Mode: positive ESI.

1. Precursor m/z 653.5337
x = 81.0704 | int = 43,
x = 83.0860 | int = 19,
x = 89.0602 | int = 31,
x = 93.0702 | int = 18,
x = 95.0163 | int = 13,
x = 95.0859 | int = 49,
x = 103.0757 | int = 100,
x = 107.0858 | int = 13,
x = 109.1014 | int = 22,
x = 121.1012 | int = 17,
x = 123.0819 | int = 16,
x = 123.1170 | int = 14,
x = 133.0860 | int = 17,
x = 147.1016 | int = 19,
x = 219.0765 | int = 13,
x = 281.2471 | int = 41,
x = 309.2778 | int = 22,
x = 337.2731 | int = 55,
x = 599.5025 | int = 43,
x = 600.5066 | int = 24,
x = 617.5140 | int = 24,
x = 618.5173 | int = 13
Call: Losses from the precursor: 2 H2O to 617.5140, 3 H2O to 599.5025. Fragments with one fitting formula: 123.1170 C9H15+, 121.1012 C9H13+, 109.1014 C8H13+, 107.0858 C8H11+, 95.0859 C7H11+, 93.0702 C7H9+, 89.0602 C4H9O2+, 83.0860 C6H11+, 81.0704 C6H9+. Commonly read as 89.0602 (polyethylene glycol unit), though other structures fit. Formula: undetermined. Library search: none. It comes off at 547 s.

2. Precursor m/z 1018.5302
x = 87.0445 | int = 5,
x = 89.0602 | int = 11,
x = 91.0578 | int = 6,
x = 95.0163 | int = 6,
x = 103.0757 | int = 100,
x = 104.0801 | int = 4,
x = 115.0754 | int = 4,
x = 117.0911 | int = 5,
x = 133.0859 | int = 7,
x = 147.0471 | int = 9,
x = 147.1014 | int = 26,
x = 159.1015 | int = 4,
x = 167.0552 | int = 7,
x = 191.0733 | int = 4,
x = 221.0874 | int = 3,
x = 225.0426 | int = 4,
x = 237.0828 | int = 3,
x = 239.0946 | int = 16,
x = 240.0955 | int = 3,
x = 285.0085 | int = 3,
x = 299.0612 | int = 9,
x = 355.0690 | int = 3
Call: Fragments with one fitting formula: 89.0602 C4H9O2+, 87.0445 C4H7O2+. Formula: undetermined. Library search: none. It comes off at 578 s.

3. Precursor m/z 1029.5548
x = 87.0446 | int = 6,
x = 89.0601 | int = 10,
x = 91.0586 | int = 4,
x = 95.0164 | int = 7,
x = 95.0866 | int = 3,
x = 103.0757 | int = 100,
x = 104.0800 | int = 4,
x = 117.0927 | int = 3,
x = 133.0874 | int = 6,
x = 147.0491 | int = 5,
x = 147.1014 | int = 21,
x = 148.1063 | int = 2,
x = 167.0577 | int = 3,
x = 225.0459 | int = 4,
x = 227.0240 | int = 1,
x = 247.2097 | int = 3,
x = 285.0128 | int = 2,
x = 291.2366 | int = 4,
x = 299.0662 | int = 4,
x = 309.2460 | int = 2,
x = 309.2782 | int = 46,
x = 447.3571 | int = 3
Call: Fragments with one fitting formula: 89.0601 C4H9O2+, 87.0446 C4H7O2+. Formula: undetermined. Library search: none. It comes off at 635 s.

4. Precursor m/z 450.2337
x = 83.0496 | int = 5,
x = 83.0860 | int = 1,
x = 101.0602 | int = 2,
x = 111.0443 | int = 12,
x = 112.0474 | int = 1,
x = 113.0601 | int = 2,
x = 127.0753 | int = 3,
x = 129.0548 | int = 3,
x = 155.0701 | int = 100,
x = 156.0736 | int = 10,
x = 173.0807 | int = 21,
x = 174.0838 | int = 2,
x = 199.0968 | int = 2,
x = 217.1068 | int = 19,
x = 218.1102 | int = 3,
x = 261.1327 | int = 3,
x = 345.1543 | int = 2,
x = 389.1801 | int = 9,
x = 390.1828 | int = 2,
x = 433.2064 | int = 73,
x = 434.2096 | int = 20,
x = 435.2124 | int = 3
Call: Likely 1,4,7,14,17,20-hexaoxacyclohexacosane-8,13,21,26-tetrone, O=C1CCCCC(=O)OCCOCCOC(=O)CCCCC(=O)OCCOCCO1 (C20H32O10, [M+NH4]+). Likely class: Carboxylic acids and derivatives. Estimated probability 0.74. It comes off at 619 s.
Peaks: 83.0496: C5H7O+; 111.0443: C6H7O2+; 173.0807: C8H13O4+; 217.1068: C10H17O5+; 389.1801: C18H29O9+ loss of C2H7NO; 433.2064: C20H33O10+ loss of NH3
Chance of each structure for C20H32O10 [M+NH4]+: 1,4,7,14,17,20-hexaoxacyclohexacosane-8,13,21,26-tetrone, O=C1CCCCC(=O)OCCOCCOC(=O)CCCCC(=O)OCCOCCO1: 74%; not listed: 26%

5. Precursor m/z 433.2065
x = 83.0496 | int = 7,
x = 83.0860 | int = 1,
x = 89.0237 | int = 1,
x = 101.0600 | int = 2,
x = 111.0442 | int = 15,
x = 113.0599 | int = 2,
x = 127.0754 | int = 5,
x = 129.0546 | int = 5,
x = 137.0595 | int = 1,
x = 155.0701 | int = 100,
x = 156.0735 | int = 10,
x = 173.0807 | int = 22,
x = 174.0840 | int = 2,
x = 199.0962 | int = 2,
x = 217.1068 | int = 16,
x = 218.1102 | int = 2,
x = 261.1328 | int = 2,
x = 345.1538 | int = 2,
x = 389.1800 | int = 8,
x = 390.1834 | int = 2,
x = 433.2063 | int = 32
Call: Tentatively 1,4,7,14,17,20-hexaoxacyclohexacosane-8,13,21,26-tetrone, O=C1CCCCC(=O)OCCOCCOC(=O)CCCCC(=O)OCCOCCO1 (C20H32O10, [M+H]+). Likely class: Carboxylic acids and derivatives. Estimated probability 0.67. It comes off at 605 s.
Peaks: 83.0496: C5H7O+; 111.0442: C6H7O2+; 127.0754: C7H11O2+; 129.0546: C6H9O3+; 173.0807: C8H13O4+; 217.1068: C10H17O5+; 389.1800: C18H29O9+ loss of C2H4O; 433.2063: C20H33O10+ precursor
Chance of each structure for C20H32O10 [M+H]+: 1,4,7,14,17,20-hexaoxacyclohexacosane-8,13,21,26-tetrone, O=C1CCCCC(=O)OCCOCCOC(=O)CCCCC(=O)OCCOCCO1: 67%; not listed: 33%

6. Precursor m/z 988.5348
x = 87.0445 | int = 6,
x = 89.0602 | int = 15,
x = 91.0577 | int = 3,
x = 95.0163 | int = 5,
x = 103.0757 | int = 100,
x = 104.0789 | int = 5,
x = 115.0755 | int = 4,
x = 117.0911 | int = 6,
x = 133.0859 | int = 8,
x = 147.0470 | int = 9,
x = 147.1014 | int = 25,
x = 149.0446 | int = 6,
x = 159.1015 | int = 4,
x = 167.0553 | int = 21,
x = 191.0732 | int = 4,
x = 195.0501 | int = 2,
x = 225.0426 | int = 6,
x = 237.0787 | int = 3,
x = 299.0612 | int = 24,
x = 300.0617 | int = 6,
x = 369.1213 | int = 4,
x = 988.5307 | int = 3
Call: Fragments with one fitting formula: 89.0602 C4H9O2+, 87.0445 C4H7O2+. Formula: undetermined. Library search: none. It comes off at 543 s.

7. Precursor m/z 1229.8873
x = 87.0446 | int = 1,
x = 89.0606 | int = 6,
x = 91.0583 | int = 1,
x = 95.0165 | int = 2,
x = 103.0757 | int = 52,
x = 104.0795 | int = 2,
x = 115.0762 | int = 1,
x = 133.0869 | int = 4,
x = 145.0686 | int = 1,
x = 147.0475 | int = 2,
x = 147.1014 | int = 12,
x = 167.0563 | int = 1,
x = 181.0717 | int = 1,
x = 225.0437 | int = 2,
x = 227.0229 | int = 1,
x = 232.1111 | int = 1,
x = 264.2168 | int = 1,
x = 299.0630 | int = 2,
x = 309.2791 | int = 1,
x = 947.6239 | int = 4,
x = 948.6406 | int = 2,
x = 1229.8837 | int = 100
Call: Fragments with one fitting formula: 89.0606 C4H9O2+. Formula: undetermined. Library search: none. It comes off at 625 s.

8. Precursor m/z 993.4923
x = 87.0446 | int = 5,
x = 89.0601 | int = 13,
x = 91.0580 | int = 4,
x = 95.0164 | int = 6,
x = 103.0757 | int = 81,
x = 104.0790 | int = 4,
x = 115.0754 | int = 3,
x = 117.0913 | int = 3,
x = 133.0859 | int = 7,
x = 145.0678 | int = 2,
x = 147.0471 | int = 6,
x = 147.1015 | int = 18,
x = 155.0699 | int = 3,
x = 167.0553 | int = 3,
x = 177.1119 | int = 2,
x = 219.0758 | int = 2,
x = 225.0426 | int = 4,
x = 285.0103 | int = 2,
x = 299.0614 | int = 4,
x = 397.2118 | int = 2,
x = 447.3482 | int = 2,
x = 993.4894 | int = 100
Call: Fragments with one fitting formula: 89.0601 C4H9O2+, 87.0446 C4H7O2+. Commonly read as 89.0601 (polyethylene glycol unit), though other structures fit. Formula: undetermined. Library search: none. It comes off at 544 s.

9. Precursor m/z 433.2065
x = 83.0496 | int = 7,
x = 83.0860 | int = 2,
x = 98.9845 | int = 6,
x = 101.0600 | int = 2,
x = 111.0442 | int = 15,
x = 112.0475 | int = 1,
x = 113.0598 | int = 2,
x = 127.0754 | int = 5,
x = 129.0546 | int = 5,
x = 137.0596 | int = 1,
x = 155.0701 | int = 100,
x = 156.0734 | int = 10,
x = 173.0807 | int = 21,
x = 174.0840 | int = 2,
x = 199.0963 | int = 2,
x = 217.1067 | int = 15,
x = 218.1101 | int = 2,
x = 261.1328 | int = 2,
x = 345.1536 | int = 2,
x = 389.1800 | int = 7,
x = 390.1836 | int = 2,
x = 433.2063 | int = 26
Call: Tentatively 1,4,7,14,17,20-hexaoxacyclohexacosane-8,13,21,26-tetrone, O=C1CCCCC(=O)OCCOCCOC(=O)CCCCC(=O)OCCOCCO1 (C20H32O10, [M+H]+). Likely class: Carboxylic acids and derivatives. Estimated probability 0.67. It comes off at 582 s.
Peaks: 83.0496: C5H7O+; 111.0442: C6H7O2+; 127.0754: C7H11O2+; 129.0546: C6H9O3+; 173.0807: C8H13O4+; 217.1067: C10H17O5+; 389.1800: C18H29O9+ loss of C2H4O; 433.2063: C20H33O10+ precursor
Chance of each structure for C20H32O10 [M+H]+: 1,4,7,14,17,20-hexaoxacyclohexacosane-8,13,21,26-tetrone, O=C1CCCCC(=O)OCCOCCOC(=O)CCCCC(=O)OCCOCCO1: 67%; not listed: 33%

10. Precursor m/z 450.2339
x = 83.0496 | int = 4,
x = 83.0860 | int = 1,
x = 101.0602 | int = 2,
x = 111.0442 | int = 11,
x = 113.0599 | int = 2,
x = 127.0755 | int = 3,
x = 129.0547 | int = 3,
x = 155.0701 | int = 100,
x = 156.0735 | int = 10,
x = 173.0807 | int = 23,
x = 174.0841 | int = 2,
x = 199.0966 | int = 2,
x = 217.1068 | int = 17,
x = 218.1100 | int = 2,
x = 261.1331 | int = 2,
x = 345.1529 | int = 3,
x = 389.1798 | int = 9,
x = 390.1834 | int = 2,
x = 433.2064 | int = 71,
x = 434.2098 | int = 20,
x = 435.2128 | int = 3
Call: Likely 1,4,7,14,17,20-hexaoxacyclohexacosane-8,13,21,26-tetrone, O=C1CCCCC(=O)OCCOCCOC(=O)CCCCC(=O)OCCOCCO1 (C20H32O10, [M+NH4]+). Likely class: Carboxylic acids and derivatives. Estimated probability 0.74. It comes off at 584 s.
Peaks: 83.0496: C5H7O+; 111.0442: C6H7O2+; 173.0807: C8H13O4+; 217.1068: C10H17O5+; 389.1798: C18H29O9+ loss of C2H7NO; 433.2064: C20H33O10+ loss of NH3
Chance of each structure for C20H32O10 [M+NH4]+: 1,4,7,14,17,20-hexaoxacyclohexacosane-8,13,21,26-tetrone, O=C1CCCCC(=O)OCCOCCOC(=O)CCCCC(=O)OCCOCCO1: 74%; not listed: 26%

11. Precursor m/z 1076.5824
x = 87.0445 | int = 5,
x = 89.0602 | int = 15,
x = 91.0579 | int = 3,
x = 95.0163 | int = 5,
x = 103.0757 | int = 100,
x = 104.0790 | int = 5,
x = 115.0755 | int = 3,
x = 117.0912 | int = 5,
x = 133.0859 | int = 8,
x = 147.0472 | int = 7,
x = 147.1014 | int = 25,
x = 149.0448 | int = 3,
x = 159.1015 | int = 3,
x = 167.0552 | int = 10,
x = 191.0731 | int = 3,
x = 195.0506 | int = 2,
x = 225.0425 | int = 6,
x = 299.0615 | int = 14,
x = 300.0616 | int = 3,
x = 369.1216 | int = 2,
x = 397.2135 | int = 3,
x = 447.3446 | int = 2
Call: Fragments with one fitting formula: 89.0602 C4H9O2+, 87.0445 C4H7O2+. Formula: undetermined. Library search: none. It comes off at 539 s.

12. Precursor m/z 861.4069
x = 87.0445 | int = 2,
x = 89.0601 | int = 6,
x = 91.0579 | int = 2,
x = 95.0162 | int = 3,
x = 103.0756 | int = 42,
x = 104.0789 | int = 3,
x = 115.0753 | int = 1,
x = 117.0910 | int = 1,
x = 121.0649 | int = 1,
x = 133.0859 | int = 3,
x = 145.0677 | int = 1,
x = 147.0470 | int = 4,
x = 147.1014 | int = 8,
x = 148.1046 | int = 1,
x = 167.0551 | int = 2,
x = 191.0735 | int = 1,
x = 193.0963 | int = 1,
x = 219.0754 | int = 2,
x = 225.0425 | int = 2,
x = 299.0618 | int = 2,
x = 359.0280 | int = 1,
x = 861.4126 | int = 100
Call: Fragments with one fitting formula: 89.0601 C4H9O2+, 87.0445 C4H7O2+. Commonly read as 89.0601 (polyethylene glycol unit), though other structures fit. Formula: undetermined. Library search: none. It comes off at 550 s.

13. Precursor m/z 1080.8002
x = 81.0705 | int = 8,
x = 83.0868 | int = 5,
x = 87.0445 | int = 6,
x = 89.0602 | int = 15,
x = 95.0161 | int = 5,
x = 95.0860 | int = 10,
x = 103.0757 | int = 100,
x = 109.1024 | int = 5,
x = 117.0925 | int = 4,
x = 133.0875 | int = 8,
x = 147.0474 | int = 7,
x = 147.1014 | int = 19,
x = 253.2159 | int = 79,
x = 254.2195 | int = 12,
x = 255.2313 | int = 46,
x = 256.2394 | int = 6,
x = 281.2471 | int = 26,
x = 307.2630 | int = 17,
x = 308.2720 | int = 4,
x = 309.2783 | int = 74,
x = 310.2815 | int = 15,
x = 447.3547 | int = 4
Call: Fragments with one fitting formula: 95.0860 C7H11+, 89.0602 C4H9O2+, 87.0445 C4H7O2+, 83.0868 C6H11+, 81.0705 C6H9+. Formula: undetermined. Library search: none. It comes off at 630 s.

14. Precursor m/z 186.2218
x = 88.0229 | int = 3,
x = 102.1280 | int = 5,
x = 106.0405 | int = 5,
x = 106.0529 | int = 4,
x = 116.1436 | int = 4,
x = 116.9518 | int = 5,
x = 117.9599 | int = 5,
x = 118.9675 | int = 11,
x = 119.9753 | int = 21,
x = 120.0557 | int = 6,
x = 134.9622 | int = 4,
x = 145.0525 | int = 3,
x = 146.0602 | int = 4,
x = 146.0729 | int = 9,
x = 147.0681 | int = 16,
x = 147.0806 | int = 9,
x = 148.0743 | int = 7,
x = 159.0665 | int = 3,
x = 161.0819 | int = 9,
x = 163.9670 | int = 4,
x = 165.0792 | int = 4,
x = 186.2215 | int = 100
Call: Best ion formula, uncertain: C12H28N+. It comes off at 622 s.

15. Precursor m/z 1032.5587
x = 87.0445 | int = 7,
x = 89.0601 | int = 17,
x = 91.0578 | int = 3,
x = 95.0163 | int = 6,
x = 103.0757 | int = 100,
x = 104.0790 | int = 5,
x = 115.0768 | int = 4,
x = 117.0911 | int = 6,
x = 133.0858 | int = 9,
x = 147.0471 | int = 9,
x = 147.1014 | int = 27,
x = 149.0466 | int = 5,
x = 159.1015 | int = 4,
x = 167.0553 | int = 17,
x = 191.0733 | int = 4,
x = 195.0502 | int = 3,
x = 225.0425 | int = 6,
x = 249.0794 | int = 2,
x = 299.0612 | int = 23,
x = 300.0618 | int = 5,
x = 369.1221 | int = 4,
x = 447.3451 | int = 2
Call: Fragments with one fitting formula: 89.0601 C4H9O2+, 87.0445 C4H7O2+. Commonly read as 89.0601 (polyethylene glycol unit), though other structures fit. Formula: undetermined. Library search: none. It comes off at 541 s.

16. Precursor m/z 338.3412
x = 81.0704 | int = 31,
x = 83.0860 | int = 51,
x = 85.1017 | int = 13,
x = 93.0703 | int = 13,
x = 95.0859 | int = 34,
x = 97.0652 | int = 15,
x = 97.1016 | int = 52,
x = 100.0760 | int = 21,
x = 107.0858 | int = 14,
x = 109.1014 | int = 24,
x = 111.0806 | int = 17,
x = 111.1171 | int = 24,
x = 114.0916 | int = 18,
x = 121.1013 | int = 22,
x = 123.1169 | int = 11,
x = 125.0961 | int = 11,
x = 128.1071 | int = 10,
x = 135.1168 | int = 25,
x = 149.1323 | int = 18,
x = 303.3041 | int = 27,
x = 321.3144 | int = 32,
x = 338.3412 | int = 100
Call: Ion C22H44NO+, likely [M+H]+ of C22H43NO; structure open. Likely class: Fatty Acyls. Estimated probability 0.98. It comes off at 553 s.
Peaks: 81.0704: C6H9+; 83.0860: C6H11+; 85.1017: C6H13+; 93.0703: C7H9+; 95.0859: C7H11+; 97.0652: C6H9O+; 97.1016: C7H13+; 100.0760: C5H10NO+; 107.0858: C8H11+; 109.1014: C8H13+; 111.0806: C7H11O+; 111.1171: C8H15+; 114.0916: C6H12NO+; 121.1013: C9H13+; 123.1169: C9H15+; 125.0961: C8H13O+; 128.1071: C7H14NO+; 135.1168: C10H15+; 149.1323: C11H17+ loss of C11H27NO; 303.3041: C22H39+ loss of H2O + NH3; 321.3144: C22H41O+ loss of NH3; 338.3412: C22H44NO+ precursor

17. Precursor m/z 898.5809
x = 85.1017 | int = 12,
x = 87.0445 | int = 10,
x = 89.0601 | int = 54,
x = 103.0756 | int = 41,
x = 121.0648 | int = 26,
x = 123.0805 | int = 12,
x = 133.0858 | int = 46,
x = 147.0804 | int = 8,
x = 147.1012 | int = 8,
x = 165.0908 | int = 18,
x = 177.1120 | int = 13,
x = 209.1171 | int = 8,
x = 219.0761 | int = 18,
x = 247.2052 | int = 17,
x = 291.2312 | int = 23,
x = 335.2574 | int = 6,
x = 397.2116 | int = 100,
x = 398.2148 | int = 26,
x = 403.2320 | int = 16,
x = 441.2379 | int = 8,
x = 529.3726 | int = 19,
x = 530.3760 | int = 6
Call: Fragments with one fitting formula: 89.0601 C4H9O2+, 87.0445 C4H7O2+, 85.1017 C6H13+. Commonly read as 89.0601 (polyethylene glycol unit), though other structures fit. Formula: undetermined. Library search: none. It comes off at 535 s.

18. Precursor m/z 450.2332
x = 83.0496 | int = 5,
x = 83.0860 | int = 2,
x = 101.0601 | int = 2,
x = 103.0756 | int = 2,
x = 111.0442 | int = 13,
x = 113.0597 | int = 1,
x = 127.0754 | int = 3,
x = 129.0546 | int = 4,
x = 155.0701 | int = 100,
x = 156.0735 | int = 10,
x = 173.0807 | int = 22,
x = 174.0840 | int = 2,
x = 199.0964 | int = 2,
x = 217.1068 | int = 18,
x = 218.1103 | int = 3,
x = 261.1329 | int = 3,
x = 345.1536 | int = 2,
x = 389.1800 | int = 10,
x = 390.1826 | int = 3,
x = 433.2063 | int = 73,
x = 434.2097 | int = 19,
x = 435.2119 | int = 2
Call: Likely 1,4,7,14,17,20-hexaoxacyclohexacosane-8,13,21,26-tetrone, O=C1CCCCC(=O)OCCOCCOC(=O)CCCCC(=O)OCCOCCO1 (C20H32O10, [M+NH4]+). Likely class: Carboxylic acids and derivatives. Estimated probability 0.74. It comes off at 548 s.
Peaks: 83.0496: C5H7O+; 111.0442: C6H7O2+; 173.0807: C8H13O4+; 217.1068: C10H17O5+; 389.1800: C18H29O9+ loss of C2H7NO; 433.2063: C20H33O10+ loss of NH3
Chance of each structure for C20H32O10 [M+NH4]+: 1,4,7,14,17,20-hexaoxacyclohexacosane-8,13,21,26-tetrone, O=C1CCCCC(=O)OCCOCCOC(=O)CCCCC(=O)OCCOCCO1: 74%; not listed: 26%

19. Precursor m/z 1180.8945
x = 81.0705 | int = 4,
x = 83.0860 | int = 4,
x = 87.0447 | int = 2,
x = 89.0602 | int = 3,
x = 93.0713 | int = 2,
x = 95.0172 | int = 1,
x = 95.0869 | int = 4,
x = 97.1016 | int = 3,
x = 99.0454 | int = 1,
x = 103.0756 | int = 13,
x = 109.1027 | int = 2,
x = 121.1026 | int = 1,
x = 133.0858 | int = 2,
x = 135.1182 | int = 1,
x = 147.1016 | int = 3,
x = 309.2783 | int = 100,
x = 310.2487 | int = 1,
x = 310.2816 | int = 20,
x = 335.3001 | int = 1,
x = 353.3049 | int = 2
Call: Best ion formula, uncertain: C64H126NO17+. Estimated probability 0.57. It comes off at 634 s.
Peaks: 83.0860: C6H11+; 103.0756: C5H11O2+; 309.2783: C20H37O2+
Chance of each structure for C64H122O17 [M+NH4]+: CCCCCCCCC=CCCCCCCCC(=O)OCCOCCOCCOCCOCCOCCOCCOCCOCCOCCOCCOCCOCCOCCOC(=O)CCCCCCCC=CCCCCCCCC (in silico): 17%; not listed: 83%

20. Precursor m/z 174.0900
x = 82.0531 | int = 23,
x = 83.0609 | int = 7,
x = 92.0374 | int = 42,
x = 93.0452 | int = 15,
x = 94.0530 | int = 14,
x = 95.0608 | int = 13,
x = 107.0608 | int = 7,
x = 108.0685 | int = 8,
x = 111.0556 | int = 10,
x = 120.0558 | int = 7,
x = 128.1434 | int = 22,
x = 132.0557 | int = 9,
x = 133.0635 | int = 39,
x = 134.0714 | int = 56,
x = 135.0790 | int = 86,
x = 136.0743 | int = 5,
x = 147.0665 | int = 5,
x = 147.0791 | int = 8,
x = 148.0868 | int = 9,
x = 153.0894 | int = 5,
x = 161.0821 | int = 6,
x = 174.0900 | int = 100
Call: Formula: undetermined. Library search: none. It comes off at 586 s.

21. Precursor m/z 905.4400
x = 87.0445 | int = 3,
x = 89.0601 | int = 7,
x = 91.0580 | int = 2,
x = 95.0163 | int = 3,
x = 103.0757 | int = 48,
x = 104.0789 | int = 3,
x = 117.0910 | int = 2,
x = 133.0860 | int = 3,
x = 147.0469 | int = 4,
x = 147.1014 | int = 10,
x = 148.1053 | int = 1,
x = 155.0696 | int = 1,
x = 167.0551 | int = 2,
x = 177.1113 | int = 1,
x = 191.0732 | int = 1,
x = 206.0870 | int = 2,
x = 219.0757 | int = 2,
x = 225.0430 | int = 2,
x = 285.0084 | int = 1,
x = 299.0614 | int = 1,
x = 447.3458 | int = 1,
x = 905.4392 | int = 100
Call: Fragments with one fitting formula: 89.0601 C4H9O2+, 87.0445 C4H7O2+. Formula: undetermined. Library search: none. It comes off at 548 s.

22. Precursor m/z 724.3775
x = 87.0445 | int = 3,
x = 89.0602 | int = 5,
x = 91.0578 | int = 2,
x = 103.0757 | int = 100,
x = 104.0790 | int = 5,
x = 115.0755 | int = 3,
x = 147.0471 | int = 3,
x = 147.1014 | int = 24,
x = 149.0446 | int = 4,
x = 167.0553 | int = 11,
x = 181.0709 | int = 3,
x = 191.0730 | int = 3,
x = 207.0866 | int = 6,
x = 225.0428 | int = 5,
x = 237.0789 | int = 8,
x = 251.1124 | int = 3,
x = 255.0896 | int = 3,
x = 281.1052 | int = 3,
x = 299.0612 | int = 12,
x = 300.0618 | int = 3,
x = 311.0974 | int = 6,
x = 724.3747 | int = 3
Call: Ranked ion formulas (unconfirmed): C30H62NO16S+, score 0.31; C33H58NO16+, score 0.20. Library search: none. It comes off at 558 s.

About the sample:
Source: Homo sapiens
Acquired on: Q Exactive
Study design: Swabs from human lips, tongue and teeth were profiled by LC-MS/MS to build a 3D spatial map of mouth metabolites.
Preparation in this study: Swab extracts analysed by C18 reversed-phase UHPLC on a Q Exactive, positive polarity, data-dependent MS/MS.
Method: C18 RP-UHPLC, Q Exactive, positive mode
Material: mouth swab
Data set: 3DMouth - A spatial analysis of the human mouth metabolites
